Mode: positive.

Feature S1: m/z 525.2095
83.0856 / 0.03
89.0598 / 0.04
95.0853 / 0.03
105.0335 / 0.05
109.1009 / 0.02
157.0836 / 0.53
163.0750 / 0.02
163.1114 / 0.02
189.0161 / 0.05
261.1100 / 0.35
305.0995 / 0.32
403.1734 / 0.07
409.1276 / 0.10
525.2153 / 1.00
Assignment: By mass alone: 95.0853 C7H11+, 89.0598 C4H9O2+, 83.0856 C6H11+. Formula candidates: C27H34NaO9+, score 0.26. It comes off at 5.0 min.

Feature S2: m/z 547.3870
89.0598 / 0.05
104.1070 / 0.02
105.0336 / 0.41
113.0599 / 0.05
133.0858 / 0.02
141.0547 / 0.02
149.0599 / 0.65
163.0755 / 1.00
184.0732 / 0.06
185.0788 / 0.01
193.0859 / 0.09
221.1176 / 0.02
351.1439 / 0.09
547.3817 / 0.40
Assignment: Formula candidates: C28H56N2O6P+, score 0.81. Under C28H56N2O6P+: fragment formulas: 193.0859 C11H13O3+, 184.0732 C5H15NO4P+, 163.0755 C10H11O2+, 149.0599 C9H9O2+, 113.0599 C6H9O2+, 105.0336 C7H5O+. It comes off at 5.4 min.

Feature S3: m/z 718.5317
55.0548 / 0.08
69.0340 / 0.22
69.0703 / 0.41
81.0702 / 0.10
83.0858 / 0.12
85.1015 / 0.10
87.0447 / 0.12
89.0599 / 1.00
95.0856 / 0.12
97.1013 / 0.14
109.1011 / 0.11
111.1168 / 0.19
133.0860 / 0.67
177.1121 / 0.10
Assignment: [M+NH4]+ of C35H72O13; a weak lead is CCCCCCCCCCCOCCOCCOCCOCCOCCOCCOCCOCCOCCOCCOCCOCCO or something close to it. (p = 0.52). It comes off at 4.6 min.
Chance of each structure for C35H72O13 [M+NH4]+: CCCCCCCCCCCOCCOCCOCCOCCOCCOCCOCCOCCOCCOCCOCCOCCO, p=0.24 | something else, p=0.76
Fragment ions: 177.1121 C8H17O4+ | 133.0860 C6H13O3+ | 111.1168 C8H15+ | 109.1011 C8H13+ | 97.1013 C7H13+ | 95.0856 C7H11+ | 89.0599 C4H9O2+ | 87.0447 C4H7O2+ | 85.1015 C6H13+ | 83.0858 C6H11+ | 81.0702 C6H9+ | 69.0703 C5H9+ | 69.0340 C4H5O+ | 55.0548 C4H7+

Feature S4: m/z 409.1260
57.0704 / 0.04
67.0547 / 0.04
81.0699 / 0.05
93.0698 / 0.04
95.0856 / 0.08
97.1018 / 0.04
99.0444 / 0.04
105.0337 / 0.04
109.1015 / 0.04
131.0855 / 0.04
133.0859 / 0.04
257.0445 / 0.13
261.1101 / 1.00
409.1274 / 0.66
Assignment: Tentative composition C21H22NaO7+. (p = 0.62). It comes off at 4.6 min.
Fragment ions: 409.1274 precursor | 261.1101 C13H18NaO4+ | 257.0445 C14H9O5+ | 133.0859 C6H13O3+ | 105.0337 C7H5O+ | 99.0444 C5H7O2+ | 95.0856 C7H11+ | 81.0699 C6H9+ | 57.0704 C4H9+

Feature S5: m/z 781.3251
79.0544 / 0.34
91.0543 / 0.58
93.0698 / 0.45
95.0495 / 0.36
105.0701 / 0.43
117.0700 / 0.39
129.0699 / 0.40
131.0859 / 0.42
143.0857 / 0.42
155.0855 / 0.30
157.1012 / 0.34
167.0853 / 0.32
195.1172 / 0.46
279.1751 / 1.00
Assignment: C36H54NaO17+; most likely C36H54O17 as [M+Na]+. No structure assigned. Another ion of the same compound would help confirm this. (p = 0.79). It comes off at 4.6 min.
Fragment ions: 279.1751 C20H23O+ | 195.1172 C15H15+ | 167.0853 C13H11+ | 157.1012 C12H13+ | 155.0855 C12H11+ | 143.0857 C11H11+ | 131.0859 C10H11+ | 129.0699 C10H9+ | 117.0700 C9H9+ | 105.0701 C8H9+ | 95.0495 C6H7O+ | 93.0698 C7H9+ | 91.0543 C7H7+ | 79.0544 C6H7+

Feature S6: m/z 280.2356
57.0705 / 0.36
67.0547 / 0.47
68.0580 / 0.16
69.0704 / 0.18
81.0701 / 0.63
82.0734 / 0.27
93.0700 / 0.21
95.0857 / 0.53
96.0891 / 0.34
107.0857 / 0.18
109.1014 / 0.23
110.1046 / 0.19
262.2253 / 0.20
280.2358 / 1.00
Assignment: Composition C18H31O2+; not identified further. Class: Fatty Acyls. What was isolated is the M+1 isotope of that ion. (p = 0.98). It comes off at 4.8 min.

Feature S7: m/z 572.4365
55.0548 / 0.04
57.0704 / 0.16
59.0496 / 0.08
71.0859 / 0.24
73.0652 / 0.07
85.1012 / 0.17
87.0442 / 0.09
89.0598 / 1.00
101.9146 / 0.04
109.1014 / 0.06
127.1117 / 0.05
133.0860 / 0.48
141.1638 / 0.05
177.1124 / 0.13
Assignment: [M+NH4]+ of C28H58O10; a weak lead is CCCCCCCCCCOCCOCCOCCOCCOCCOCCOCCOCCOCCO or something close to it. (p = 0.52). It comes off at 5.3 min.
Chance of each structure for C28H58O10 [M+NH4]+: CCCCCCCCCCOCCOCCOCCOCCOCCOCCOCCOCCOCCO, p=0.52 | CC(C)CCCCCCCOCCOCCOCCOCCOCCOCCOCCOCCOCCO, p=0.04 | something else, p=0.44
Fragment ions: 177.1124 C8H17O4+ | 141.1638 C10H21+ | 133.0860 C6H13O3+ | 127.1117 C8H15O+ | 109.1014 C8H13+ | 89.0598 C4H9O2+ | 87.0442 C4H7O2+ | 85.1012 C6H13+ | 73.0652 C4H9O+ | 71.0859 C5H11+ | 59.0496 C3H7O+ | 57.0704 C4H9+

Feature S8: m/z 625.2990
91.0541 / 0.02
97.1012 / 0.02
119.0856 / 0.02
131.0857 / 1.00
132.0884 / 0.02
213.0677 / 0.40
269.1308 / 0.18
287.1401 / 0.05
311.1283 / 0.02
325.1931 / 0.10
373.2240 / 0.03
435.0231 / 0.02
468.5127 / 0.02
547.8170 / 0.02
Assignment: Tentative composition C30H50KO11+. Another ion of the same compound would help confirm this. (p = 0.51). It comes off at 4.9 min.
Fragment ions: 325.1931 C20H30KO+ | 287.1401 C16H24KO2+ | 269.1308 C16H22KO+ | 213.0677 C12H14KO+ | 131.0857 C10H11+

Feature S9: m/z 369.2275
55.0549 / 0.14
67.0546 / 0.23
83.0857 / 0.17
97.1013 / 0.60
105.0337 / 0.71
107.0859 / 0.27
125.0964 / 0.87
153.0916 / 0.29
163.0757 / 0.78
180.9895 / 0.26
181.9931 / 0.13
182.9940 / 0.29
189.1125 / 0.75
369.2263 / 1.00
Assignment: Composition C20H33O6+; not identified further. This scan alone may not settle the call. (p = 0.95). It comes off at 4.7 min.
Fragment ions: 369.2263 precursor | 189.1125 C9H17O4+ | 163.0757 C10H11O2+ | 153.0916 C9H13O2+ | 125.0964 C8H13O+ | 107.0859 C8H11+ | 105.0337 C7H5O+ | 97.1013 C7H13+ | 83.0857 C6H11+ | 67.0546 C5H7+ | 55.0549 C4H7+

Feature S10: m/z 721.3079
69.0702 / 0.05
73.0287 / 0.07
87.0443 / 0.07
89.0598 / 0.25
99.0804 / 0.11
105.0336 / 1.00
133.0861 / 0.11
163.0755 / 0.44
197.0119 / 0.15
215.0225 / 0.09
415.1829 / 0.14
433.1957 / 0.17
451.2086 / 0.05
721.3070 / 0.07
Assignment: By mass alone: 133.0861 C6H13O3+, 99.0804 C6H11O+, 89.0598 C4H9O2+, 87.0443 C4H7O2+, 73.0287 C3H5O2+. Commonly read as 89.0598 (polyethylene glycol unit), though other structures fit. It comes off at 5.4 min.

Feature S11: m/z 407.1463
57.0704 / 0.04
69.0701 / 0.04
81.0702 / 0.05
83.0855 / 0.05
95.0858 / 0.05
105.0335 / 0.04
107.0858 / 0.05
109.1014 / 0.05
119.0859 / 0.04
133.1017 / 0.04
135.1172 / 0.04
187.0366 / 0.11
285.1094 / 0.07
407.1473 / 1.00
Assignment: Tentative composition C22H24NaO6+. (p = 0.61). It comes off at 5.1 min.
Fragment ions: 407.1473 precursor | 285.1094 C15H18NaO4+ | 187.0366 C9H8NaO3+ | 135.1172 C10H15+ | 133.1017 C10H13+ | 119.0859 C9H11+ | 109.1014 C8H13+ | 107.0858 C8H11+ | 105.0335 C7H5O+ | 95.0858 C7H11+ | 83.0855 C6H11+ | 81.0702 C6H9+ | 69.0701 C5H9+ | 57.0704 C4H9+

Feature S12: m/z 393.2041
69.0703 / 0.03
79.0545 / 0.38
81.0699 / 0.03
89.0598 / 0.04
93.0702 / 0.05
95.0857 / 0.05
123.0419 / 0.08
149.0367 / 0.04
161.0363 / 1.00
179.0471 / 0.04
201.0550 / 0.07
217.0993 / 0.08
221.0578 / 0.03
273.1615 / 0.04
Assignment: By mass alone: 79.0545 C6H7+. Formula candidates: C18H34O7P+, score 0.40. It comes off at 4.6 min.

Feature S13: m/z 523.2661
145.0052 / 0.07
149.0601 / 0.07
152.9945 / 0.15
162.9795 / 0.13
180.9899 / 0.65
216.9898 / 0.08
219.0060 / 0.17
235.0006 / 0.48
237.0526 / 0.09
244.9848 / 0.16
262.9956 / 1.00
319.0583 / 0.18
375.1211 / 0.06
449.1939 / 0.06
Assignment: Tentative composition C24H44O10P+. (p = 0.57). It comes off at 4.9 min.
Chance of each structure for C24H43O10P [M+H]+: CCCCOC(=O)CC(C(=O)OCCCC)P(=O)(O)C(CC(=O)OCCCC)C(=O)OCCCC (in silico), p=0.22 | something else, p=0.78
Fragment ions: 449.1939 C20H34O9P+ (C4H10O lost) | 262.9956 C8H8O8P+ | 244.9848 C8H6O7P+ | 237.0526 C8H14O6P+ | 235.0006 C7H8O7P+ | 219.0060 C7H8O6P+ | 216.9898 C7H6O6P+ | 180.9899 C4H6O6P+ | 162.9795 C4H4O5P+ | 152.9945 C3H6O5P+ | 149.0601 C9H9O2+ | 145.0052 C5H6O3P+

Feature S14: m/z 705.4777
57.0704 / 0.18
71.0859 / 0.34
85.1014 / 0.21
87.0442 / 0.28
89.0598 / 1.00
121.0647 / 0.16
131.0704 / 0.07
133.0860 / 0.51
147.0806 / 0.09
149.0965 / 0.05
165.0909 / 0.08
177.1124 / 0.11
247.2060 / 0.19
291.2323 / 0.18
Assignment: [M+H]+ of C37H68O12; a weak lead is CCCCCCCCCc1ccc(OCCOCCOCCOCCOCCOCCOCCOCCOCCOCCOCCO)cc1 or something close to it. Class: Phenol ethers. (p = 0.52). It comes off at 5.7 min.
Chance of each structure for C37H68O12 [M+H]+: CCCCCCCCCc1ccc(OCCOCCOCCOCCOCCOCCOCCOCCOCCOCCOCCO)cc1, p=0.30 | something else, p=0.70
Fragment ions: 291.2323 C19H31O2+ | 247.2060 C17H27O+ | 177.1124 C8H17O4+ | 165.0909 C10H13O2+ | 149.0965 C10H13O+ | 147.0806 C10H11O+ | 133.0860 C6H13O3+ | 131.0704 C6H11O3+ | 121.0647 C8H9O+ | 89.0598 C4H9O2+ | 87.0442 C4H7O2+ | 85.1014 C6H13+ | 71.0859 C5H11+ | 57.0704 C4H9+

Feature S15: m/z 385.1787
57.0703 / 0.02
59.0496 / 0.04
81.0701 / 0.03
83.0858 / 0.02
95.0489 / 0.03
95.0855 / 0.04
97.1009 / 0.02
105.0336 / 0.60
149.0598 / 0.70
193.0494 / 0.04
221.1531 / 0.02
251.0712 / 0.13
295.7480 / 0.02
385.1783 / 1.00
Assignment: By mass alone: 95.0855 C7H11+, 59.0496 C3H7O+. Formula candidates: C26H25O3+, score 0.29. It comes off at 5.4 min.

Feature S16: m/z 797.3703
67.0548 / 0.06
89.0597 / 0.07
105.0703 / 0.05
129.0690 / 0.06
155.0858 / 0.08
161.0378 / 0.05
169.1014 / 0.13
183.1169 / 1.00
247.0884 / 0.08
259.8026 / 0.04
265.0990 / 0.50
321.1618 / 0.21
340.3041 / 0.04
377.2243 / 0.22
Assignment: By mass alone: 169.1014 C13H13+, 155.0858 C12H11+, 89.0597 C4H9O2+, 67.0548 C5H7+. It comes off at 5.1 min.

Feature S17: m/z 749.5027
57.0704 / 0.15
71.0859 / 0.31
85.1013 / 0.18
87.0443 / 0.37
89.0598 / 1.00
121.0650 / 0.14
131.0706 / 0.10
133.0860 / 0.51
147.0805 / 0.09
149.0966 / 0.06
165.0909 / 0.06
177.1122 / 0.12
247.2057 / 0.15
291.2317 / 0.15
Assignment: [M+H]+ of C39H72O13; a weak lead is CCCCCCCCCc1ccc(OCCOCCOCCOCCOCCOCCOCCOCCOCCOCCOCCOCCO)cc1 or something close to it. (p = 0.52). It comes off at 5.7 min.
Chance of each structure for C39H72O13 [M+H]+: CCCCCCCCCc1ccc(OCCOCCOCCOCCOCCOCCOCCOCCOCCOCCOCCOCCO)cc1, p=0.38 | something else, p=0.62
Fragment ions: 291.2317 C19H31O2+ | 247.2057 C17H27O+ | 177.1122 C8H17O4+ | 165.0909 C10H13O2+ | 149.0966 C10H13O+ | 147.0805 C10H11O+ | 133.0860 C6H13O3+ | 131.0706 C6H11O3+ | 121.0650 C8H9O+ | 89.0598 C4H9O2+ | 87.0443 C4H7O2+ | 85.1013 C6H13+ | 71.0859 C5H11+ | 57.0704 C4H9+

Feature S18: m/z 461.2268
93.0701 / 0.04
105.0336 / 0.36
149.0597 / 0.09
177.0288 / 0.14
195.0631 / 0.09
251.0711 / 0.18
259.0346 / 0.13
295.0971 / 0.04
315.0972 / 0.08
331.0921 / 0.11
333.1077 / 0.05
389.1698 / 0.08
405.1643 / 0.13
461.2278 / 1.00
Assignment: Neutral losses: C4H8 to 405.1643. By mass alone: 93.0701 C7H9+. It comes off at 5.0 min.

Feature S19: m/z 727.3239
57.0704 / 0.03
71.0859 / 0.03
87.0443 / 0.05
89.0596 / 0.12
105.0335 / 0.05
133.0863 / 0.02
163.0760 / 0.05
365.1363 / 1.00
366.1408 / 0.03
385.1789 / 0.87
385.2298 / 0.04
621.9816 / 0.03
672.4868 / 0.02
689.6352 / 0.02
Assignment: By mass alone: 89.0596 C4H9O2+, 87.0443 C4H7O2+. Formula candidates: C36H52N2NaO10S+, score 0.12. It comes off at 5.4 min.

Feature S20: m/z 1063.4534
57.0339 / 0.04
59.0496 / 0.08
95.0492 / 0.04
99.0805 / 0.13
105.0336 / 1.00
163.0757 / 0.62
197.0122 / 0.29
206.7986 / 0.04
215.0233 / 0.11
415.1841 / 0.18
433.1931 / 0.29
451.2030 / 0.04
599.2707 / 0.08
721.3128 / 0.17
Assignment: By mass alone: 99.0805 C6H11O+, 59.0496 C3H7O+. It comes off at 5.4 min.

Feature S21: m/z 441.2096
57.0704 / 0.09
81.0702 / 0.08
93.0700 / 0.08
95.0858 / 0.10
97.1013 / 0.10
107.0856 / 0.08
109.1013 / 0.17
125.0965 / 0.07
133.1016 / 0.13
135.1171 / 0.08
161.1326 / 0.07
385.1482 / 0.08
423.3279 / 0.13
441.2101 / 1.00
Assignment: Tentative composition C20H34NaO9+. This scan alone may not settle the call. (p = 0.72). It comes off at 4.9 min.
Fragment ions: 441.2101 precursor | 385.1482 C16H26NaO9+ (C4H8 lost) | 161.1326 C12H17+ | 135.1171 C10H15+ | 133.1016 C10H13+ | 125.0965 C8H13O+ | 109.1013 C8H13+ | 107.0856 C8H11+ | 97.1013 C7H13+ | 95.0858 C7H11+ | 93.0700 C7H9+ | 81.0702 C6H9+ | 57.0704 C4H9+

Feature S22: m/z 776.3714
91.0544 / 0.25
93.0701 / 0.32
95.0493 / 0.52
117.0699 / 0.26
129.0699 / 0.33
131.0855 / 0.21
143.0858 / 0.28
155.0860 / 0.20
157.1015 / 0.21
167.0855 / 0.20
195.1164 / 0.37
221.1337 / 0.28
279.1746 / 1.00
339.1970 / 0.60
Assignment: C36H58NO17+; most likely C36H54O17 as [M+NH4]+. No structure assigned. (p = 0.83). It comes off at 4.6 min.
Fragment ions: 339.1970 C22H27O3+ | 279.1746 C20H23O+ | 195.1164 C15H15+ | 167.0855 C13H11+ | 157.1015 C12H13+ | 155.0860 C12H11+ | 143.0858 C11H11+ | 131.0855 C10H11+ | 129.0699 C10H9+ | 117.0699 C9H9+ | 95.0493 C6H7O+ | 93.0701 C7H9+ | 91.0544 C7H7+

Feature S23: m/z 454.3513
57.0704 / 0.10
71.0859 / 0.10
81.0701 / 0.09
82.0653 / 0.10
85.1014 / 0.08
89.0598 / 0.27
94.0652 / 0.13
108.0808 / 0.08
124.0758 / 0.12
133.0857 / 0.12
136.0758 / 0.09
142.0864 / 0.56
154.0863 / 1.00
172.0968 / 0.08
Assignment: By mass alone: 172.0968 C8H14NO3+, 154.0863 C8H12NO2+, 142.0864 C7H12NO2+, 136.0758 C8H10NO+, 124.0758 C7H10NO+, 108.0808 C7H10N+, 94.0652 C6H8N+, 89.0598 C4H9O2+, 85.1014 C6H13+, 82.0653 C5H8N+, 81.0701 C6H9+, 71.0859 C5H11+, 57.0704 C4H9+. Commonly read as 89.0598 (polyethylene glycol unit), though other structures fit. It comes off at 5.4 min.

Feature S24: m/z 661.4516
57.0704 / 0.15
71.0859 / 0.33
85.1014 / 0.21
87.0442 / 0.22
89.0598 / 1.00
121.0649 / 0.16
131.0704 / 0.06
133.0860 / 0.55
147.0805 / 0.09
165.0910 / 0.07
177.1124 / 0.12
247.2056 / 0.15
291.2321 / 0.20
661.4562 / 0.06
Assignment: [M+H]+ of C35H64O11; a weak lead is CCCCCCCCCc1ccc(OCCOCCOCCOCCOCCOCCOCCOCCOCCOCCO)cc1 or something close to it. (p = 0.52). It comes off at 5.7 min.
Chance of each structure for C35H64O11 [M+H]+: CCCCCCCCCc1ccc(OCCOCCOCCOCCOCCOCCOCCOCCOCCOCCO)cc1, p=0.41 | CCCCCCCCCc1ccccc1OCCOCCOCCOCCOCCOCCOCCOCCOCCOCCO, p=0.04 | something else, p=0.55
Fragment ions: 661.4562 precursor | 291.2321 C19H31O2+ | 247.2056 C17H27O+ | 177.1124 C8H17O4+ | 165.0910 C10H13O2+ | 147.0805 C10H11O+ | 133.0860 C6H13O3+ | 131.0704 C6H11O3+ | 121.0649 C8H9O+ | 89.0598 C4H9O2+ | 87.0442 C4H7O2+ | 85.1014 C6H13+ | 71.0859 C5H11+ | 57.0704 C4H9+

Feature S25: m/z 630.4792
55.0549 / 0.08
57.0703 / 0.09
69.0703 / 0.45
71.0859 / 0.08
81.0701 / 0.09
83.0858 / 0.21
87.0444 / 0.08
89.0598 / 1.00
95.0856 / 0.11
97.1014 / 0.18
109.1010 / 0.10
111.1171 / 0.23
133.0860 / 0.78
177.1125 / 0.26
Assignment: [M+NH4]+ of C31H64O11; a weak lead is CCCCCCCCCCCOCCOCCOCCOCCOCCOCCOCCOCCOCCOCCO or something close to it. (p = 0.52). It comes off at 4.6 min.
Chance of each structure for C31H64O11 [M+NH4]+: CCCCCCCCCCCC(O)COCCOCCOCCOCCOCCOCCOCCOCCOCCO (in silico), p=0.07 | CCCCCCCCCCCOCCOCCOCCOCCOCCOCCOCCOCCOCCOCCO, p=0.03 | something else, p=0.90
Fragment ions: 177.1125 C8H17O4+ | 133.0860 C6H13O3+ | 111.1171 C8H15+ | 109.1010 C8H13+ | 97.1014 C7H13+ | 95.0856 C7H11+ | 89.0598 C4H9O2+ | 87.0444 C4H7O2+ | 83.0858 C6H11+ | 81.0701 C6H9+ | 71.0859 C5H11+ | 69.0703 C5H9+ | 57.0703 C4H9+ | 55.0549 C4H7+

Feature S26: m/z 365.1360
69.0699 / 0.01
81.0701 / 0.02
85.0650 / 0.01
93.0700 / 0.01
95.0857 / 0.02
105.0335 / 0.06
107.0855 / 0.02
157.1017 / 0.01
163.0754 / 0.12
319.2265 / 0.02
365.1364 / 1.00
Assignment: Tentatively Di(propylene glycol) dibenzoate, CC(COCC(C)OC(=O)c1ccccc1)OC(=O)c1ccccc1 (C20H22O5, [M+Na]+). (p = 0.53). It comes off at 5.1 min.
Chance of each structure for C20H22O5 [M+Na]+: Di(propylene glycol) dibenzoate, CC(COCC(C)OC(=O)c1ccccc1)OC(=O)c1ccccc1, p=0.53 | 3-(3-benzoyloxypropoxy)propyl benzoate, O=C(OCCCOCCCOC(=O)c1ccccc1)c1ccccc1, p=0.07 | something else, p=0.40
Fragment ions: 365.1364 precursor | 163.0754 C10H11O2+ | 157.1017 C12H13+ | 107.0855 C8H11+ | 105.0335 C7H5O+ | 95.0857 C7H11+ | 93.0700 C7H9+ | 85.0650 C5H9O+ | 81.0701 C6H9+ | 69.0699 C5H9+

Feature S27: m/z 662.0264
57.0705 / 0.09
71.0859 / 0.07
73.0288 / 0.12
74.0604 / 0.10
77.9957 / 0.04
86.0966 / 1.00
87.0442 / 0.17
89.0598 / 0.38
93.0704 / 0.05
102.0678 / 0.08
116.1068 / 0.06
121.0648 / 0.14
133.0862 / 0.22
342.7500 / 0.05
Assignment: By mass alone: 133.0862 C6H13O3+, 121.0648 C8H9O+, 116.1068 C6H14NO+, 89.0598 C4H9O2+, 87.0442 C4H7O2+, 86.0966 C5H12N+, 74.0604 C3H8NO+, 73.0288 C3H5O2+, 71.0859 C5H11+, 57.0705 C4H9+. Commonly read as 133.0862 (polyethylene glycol unit), 89.0598 (polyethylene glycol unit), 86.0966 (leucine or isoleucine immonium), though other structures fit. Formula candidates: C26H16NO20+, score 0.60. It comes off at 5.4 min.

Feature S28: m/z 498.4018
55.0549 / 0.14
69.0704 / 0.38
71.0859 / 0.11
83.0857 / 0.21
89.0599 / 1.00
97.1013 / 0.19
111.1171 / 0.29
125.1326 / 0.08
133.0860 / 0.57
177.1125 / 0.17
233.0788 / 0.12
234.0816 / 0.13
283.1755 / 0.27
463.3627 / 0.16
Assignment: [M+NH4]+ of C25H52O8; a weak lead is CCCCCCCCCCCOCCOCCOCCOCCOCCOCCOCCO or something close to it. (p = 0.51). It comes off at 4.5 min.
Chance of each structure for C25H52O8 [M+NH4]+: CCCCCCCCCCCC(O)COCCOCCOCCOCCOCCOCCO (in silico), p=0.10 | CCCCCCCCCCCOCCOCCOCCOCCOCCOCCOCCO, p=0.04 | something else, p=0.86
Fragment ions: 463.3627 C25H51O7+ (H2O + NH3 lost) | 283.1755 C12H27O7+ | 177.1125 C8H17O4+ | 133.0860 C6H13O3+ | 125.1326 C9H17+ | 111.1171 C8H15+ | 97.1013 C7H13+ | 89.0599 C4H9O2+ | 83.0857 C6H11+ | 71.0859 C5H11+ | 69.0704 C5H9+ | 55.0549 C4H7+

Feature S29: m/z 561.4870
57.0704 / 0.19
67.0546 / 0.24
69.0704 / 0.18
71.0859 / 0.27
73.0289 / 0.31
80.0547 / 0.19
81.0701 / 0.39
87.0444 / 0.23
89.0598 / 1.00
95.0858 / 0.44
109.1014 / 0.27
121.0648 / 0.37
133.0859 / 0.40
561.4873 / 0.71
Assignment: Tentative composition C36H65O4+. (p = 0.56). It comes off at 5.4 min.
Fragment ions: 561.4873 precursor | 121.0648 C8H9O+ | 109.1014 C8H13+ | 95.0858 C7H11+ | 87.0444 C4H7O2+ | 81.0701 C6H9+ | 73.0289 C3H5O2+ | 71.0859 C5H11+ | 69.0704 C5H9+ | 67.0546 C5H7+ | 57.0704 C4H9+

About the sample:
Sample origin: Homo sapiens
Instrument: Q Exactive
Run details: material: skin swab; treatment: bacteriophage therapy with antibiotics; time: day 9; extract: ethanol-water (1:1); method: C18 reverse phase, positive ESI, Q Exactive; clinical group: Staphylococcus aureus device infection
Dataset: Bacteriophage
